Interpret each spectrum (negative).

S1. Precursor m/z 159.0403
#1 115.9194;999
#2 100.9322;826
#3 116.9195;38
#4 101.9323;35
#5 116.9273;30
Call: Likely inorganic or metal-containing ion. The spectrum may be mixed. RT = 19.0 min Energy setting: 21.5.

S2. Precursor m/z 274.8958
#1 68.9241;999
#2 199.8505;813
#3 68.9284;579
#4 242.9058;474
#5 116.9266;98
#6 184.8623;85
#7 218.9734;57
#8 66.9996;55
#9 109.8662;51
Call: Likely inorganic or metal-containing ion. RT = 18.9 min Energy setting: 21.5.

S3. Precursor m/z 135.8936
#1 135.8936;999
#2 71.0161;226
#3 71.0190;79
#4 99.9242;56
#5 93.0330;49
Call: Likely inorganic or metal-containing ion. This scan alone may not settle the call. RT = 19.0 min Energy setting: 21.5.

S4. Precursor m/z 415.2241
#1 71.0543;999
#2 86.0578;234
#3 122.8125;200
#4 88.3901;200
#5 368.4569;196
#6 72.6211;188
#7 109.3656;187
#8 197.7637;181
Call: Tentative composition C23H31N2O5-. Some main peaks are unassigned, so the spectrum may be mixed. RT = 18.9 min Energy setting: 21.5.

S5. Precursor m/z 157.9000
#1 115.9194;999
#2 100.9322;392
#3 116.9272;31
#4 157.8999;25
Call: Likely inorganic or metal-containing ion. RT = 19.0 min Energy setting: 21.5.

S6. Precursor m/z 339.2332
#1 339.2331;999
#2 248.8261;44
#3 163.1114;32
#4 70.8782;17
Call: Tentative composition C23H31O2-. RT = 19.0 min Energy setting: 21.5.

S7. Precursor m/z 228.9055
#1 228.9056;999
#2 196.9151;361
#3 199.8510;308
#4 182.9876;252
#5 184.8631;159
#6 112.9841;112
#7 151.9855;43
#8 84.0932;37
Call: Likely inorganic or metal-containing ion. RT = 18.9 min Energy setting: 21.5.

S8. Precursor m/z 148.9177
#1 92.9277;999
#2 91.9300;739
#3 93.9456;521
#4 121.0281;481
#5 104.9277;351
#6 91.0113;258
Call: Likely inorganic or metal-containing ion. This scan alone may not settle the call. RT = 18.9 min Energy setting: 21.5.

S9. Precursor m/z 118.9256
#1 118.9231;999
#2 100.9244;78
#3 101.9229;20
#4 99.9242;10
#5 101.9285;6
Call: Likely inorganic or metal-containing ion. RT = 18.9 min Energy setting: 21.5.

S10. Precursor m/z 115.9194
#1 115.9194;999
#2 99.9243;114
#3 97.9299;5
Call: Likely inorganic or metal-containing ion. This scan alone may not settle the call. RT = 18.9 min Energy setting: 21.5.

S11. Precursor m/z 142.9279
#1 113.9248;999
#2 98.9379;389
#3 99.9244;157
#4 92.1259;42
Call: Likely inorganic or metal-containing ion. RT = 18.9 min Energy setting: 21.5.

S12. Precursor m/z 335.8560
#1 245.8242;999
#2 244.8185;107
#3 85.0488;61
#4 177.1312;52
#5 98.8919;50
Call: Likely inorganic or metal-containing ion. RT = 18.9 min Energy setting: 21.5.

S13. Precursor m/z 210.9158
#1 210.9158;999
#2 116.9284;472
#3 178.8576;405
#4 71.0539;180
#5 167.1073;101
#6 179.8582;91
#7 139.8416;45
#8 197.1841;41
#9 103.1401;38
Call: Likely inorganic or metal-containing ion. RT = 18.9 min Energy setting: 21.5.

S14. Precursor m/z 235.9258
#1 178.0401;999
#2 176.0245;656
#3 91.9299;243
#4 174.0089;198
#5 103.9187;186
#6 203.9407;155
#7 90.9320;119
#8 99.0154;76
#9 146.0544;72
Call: Likely inorganic or metal-containing ion. This scan alone may not settle the call. The spectrum may be mixed. RT = 18.9 min Energy setting: 21.5.

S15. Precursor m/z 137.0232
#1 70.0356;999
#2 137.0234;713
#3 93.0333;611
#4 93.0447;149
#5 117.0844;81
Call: Likely inorganic or metal-containing ion. This scan alone may not settle the call. The spectrum may be mixed. RT = 18.9 min Energy setting: 21.5.

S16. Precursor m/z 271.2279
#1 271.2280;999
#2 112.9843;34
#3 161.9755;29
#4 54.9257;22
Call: Tentative composition C16H31O3-. RT = 18.9 min Energy setting: 21.5.

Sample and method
Organism: Solanum lycopersicum
Acquired on: Thermo Q Exactive Plus Orbitrap
Method: C30 reversed phase, negative mode
Treatment: hypoxia (48 h waterlogging)
Material: roots
Extract: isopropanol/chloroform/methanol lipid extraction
Strain: Moneymaker
Sample: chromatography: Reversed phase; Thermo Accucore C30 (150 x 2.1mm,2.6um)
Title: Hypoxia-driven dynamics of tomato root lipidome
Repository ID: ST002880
